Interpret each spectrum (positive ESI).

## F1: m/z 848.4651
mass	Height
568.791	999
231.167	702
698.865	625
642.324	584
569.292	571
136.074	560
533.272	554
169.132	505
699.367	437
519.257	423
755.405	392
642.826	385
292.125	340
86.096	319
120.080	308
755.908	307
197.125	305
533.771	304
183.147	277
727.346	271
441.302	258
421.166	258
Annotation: Fragments with one fitting formula: 86.096 C5H12N+. Possible markers: 86.096 (leucine or isoleucine immonium). No formula scored well. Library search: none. Eluted at 5.3 min.

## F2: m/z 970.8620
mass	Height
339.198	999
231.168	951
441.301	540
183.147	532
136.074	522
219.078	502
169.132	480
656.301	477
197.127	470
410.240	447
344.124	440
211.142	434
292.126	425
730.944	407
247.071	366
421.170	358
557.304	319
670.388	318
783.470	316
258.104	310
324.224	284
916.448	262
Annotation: No formula scored well. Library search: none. Eluted at 5.6 min.

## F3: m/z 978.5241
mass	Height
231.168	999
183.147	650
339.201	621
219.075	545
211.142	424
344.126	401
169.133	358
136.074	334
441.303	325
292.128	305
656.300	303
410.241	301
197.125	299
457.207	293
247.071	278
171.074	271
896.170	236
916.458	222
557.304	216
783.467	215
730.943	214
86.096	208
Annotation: Fragments with one fitting formula: 86.096 C5H12N+. Possible markers: 86.096 (leucine or isoleucine immonium). No formula scored well. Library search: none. Eluted at 5.6 min.

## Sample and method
Source given for the study: food metagenome
MS platform: maXis
Sample metadata: material: food; extract: ethanol-water; method: C18 reverse phase, positive ESI, maXis Impact HD
Data set: GFOP - Food - Plate1-26;28
Keywords: Food, Global FoodOmics, GFOP, Beverage
Repository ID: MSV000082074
